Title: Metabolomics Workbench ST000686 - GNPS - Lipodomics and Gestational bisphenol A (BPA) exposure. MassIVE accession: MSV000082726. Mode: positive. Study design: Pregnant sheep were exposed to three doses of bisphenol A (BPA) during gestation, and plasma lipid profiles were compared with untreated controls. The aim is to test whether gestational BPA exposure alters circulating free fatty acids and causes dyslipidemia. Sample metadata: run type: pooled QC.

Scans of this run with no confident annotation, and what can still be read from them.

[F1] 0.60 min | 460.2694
119.0862 66 C9H11+;
135.0806 20 C9H11O+;
281.1391 11 C15H21O5+;
415.2113 65 C24H31O6+ (loss of C2H7N);
460.2690 100 C26H38NO6+ precursor
Tentative composition C26H38NO6+.

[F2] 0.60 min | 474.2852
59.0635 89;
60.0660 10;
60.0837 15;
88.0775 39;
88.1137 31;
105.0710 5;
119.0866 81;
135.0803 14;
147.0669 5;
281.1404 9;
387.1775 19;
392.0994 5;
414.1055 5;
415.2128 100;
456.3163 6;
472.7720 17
Losses from the precursor: C3H9N to 415.2128. Low-mass fragments fit 119.0866 C9H11+.

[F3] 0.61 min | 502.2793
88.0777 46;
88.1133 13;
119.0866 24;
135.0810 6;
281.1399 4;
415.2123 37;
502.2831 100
Low-mass fragments fit 119.0866 C9H11+, 88.1133 C5H14N+.

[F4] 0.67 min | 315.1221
105.0337 16 C7H5O+ benzoyl;
149.0594 100 C9H9O2+;
187.1114 6 C13H15O+
[M+H]+ of C18H18O5, probably Diethylene glycol dibenzoate, O=C(OCCOCCOC(=O)c1ccccc1)c1ccccc1. Likely class: Benzene and substituted derivatives.
Structure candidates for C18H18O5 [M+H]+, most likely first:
  Diethylene glycol dibenzoate, O=C(OCCOCCOC(=O)c1ccccc1)c1ccccc1, p=0.89
  other, p=0.11

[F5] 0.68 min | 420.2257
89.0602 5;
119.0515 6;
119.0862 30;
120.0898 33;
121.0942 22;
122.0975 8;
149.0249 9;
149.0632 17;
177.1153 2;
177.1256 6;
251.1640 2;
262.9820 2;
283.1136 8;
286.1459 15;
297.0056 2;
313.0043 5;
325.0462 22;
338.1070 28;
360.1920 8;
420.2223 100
Low-mass fragments fit 119.0862 C9H11+, 89.0602 C4H9O2+.

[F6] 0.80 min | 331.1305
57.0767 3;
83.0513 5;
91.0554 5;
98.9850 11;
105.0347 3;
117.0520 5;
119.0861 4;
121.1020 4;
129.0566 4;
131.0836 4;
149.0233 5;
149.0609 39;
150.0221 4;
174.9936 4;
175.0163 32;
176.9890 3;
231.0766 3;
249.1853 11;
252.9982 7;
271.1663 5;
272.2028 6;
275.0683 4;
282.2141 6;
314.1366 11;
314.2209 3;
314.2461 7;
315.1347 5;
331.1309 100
Tentative formulas, best first: C15H24O6P+ (score 0.23, explains 53%). Low-mass fragments fit 121.1020 C9H13+, 119.0861 C9H11+, 91.0554 C7H7+.

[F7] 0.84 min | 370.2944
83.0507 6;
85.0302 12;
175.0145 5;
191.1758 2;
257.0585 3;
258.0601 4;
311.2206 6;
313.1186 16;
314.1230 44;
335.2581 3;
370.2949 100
Tentative composition C21H40NO4+. This scan alone may not settle the call.

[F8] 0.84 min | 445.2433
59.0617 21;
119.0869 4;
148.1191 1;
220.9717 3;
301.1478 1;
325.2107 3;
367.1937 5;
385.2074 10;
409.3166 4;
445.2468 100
Losses from the precursor: C6H6 to 367.1937. Low-mass fragments fit 59.0617 C2H7N2+.

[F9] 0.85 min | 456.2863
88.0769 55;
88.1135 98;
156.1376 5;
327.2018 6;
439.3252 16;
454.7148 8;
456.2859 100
Low-mass fragments fit 88.1135 C5H14N+, 88.0769 C4H10NO+.

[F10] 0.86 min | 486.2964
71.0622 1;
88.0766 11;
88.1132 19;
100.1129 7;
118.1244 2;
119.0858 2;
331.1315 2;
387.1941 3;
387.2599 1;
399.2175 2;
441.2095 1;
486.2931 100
Tentative formulas, best first: C25H45NO6P+ (score 0.25, explains 78%). Low-mass fragments fit 119.0858 C9H11+, 100.1129 C6H14N+, 88.1132 C5H14N+, 88.0766 C4H10NO+.

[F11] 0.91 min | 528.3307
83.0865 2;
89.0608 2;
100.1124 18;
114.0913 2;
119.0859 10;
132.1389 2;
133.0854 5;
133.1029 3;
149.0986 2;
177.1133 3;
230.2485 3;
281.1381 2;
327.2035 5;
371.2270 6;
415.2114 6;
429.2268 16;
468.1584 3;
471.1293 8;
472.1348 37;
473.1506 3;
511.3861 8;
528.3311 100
Low-mass fragments fit 119.0859 C9H11+, 100.1124 C6H14N+, 83.0865 C6H11+.

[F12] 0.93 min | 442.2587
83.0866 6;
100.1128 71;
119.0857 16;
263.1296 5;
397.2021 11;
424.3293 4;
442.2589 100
Tentative formulas, best first: C26H36NO5+ (score 0.63, explains 77%). Assuming C26H36NO5+: fragment formulas: 397.2021 C24H29O5+, 263.1296 C15H19O4+, 119.0857 C9H11+, 100.1128 C6H14N+, 83.0866 C6H11+. Losses from the precursor: C2H7N to 397.2021.

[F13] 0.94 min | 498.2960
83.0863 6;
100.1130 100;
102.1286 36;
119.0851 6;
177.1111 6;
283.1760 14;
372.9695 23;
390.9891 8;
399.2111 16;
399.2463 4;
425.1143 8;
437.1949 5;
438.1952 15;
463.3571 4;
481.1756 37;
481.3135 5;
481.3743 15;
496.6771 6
Low-mass fragments fit 102.1286 C6H16N+, 100.1130 C6H14N+, 83.0863 C6H11+.

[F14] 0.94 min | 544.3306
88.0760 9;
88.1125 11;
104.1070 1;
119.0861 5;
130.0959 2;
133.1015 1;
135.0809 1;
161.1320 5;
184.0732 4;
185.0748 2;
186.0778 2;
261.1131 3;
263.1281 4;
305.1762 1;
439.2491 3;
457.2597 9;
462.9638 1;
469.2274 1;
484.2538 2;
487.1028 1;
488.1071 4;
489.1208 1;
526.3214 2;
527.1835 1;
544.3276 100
Losses from the precursor: H2O to 526.3214. Low-mass fragments fit 133.1015 C10H13+, 119.0861 C9H11+, 104.1070 C5H14NO+, 88.1125 C5H14N+, 88.0760 C4H10NO+.

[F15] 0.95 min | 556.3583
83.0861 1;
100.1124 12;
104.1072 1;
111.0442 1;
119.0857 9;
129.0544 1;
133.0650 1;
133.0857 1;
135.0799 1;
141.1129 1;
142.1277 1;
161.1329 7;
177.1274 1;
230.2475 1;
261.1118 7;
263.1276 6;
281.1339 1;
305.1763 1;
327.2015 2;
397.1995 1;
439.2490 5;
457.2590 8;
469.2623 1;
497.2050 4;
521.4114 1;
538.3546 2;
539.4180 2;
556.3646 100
Tentative formulas, best first: C26H55NO9P+ (score 0.09, explains 85%); C28H50N3O8+ (score 0.09, explains 81%). Low-mass fragments fit 161.1329 C12H17+, 119.0857 C9H11+, 100.1124 C6H14N+, 83.0861 C6H11+.

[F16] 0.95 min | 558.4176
88.1137 2;
89.0617 5;
100.1126 1;
101.1154 1;
102.1280 7;
119.0857 2 C9H11+;
133.0867 6 C6H13O3+;
161.1305 1;
171.1729 1 C11H23O+;
177.1133 5 C8H17O4+;
215.1985 3;
221.1412 1;
230.2512 1;
259.2341 1;
264.1358 1;
265.1606 2 C19H21O+;
327.2083 1;
335.1870 1;
415.2568 7 C18H39O10+;
441.2542 1;
458.2638 1;
459.2514 2;
475.0240 1;
499.2084 5;
500.9102 1;
541.3947 22 C27H57O10+ (loss of NH3);
558.4211 100 C27H60NO10+ precursor
Tentative composition C27H60NO10+.

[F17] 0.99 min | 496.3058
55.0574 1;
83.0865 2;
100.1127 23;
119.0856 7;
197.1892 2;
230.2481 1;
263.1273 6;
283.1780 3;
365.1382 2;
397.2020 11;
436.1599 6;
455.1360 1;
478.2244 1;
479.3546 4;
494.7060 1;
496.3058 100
Tentative formulas, best first: C30H42NO5+ (score 0.35, explains 60%); C23H47NO8P+ (score 0.09, explains 60%). Low-mass fragments fit 119.0856 C9H11+, 100.1127 C6H14N+, 83.0865 C6H11+.

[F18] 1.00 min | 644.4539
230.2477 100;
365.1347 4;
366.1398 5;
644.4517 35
Tentative formulas, best first: C38H62NO7+ (score 0.11, explains 71%).

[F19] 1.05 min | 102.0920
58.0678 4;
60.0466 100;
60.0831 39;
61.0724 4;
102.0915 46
Tentative composition C5H12NO+.
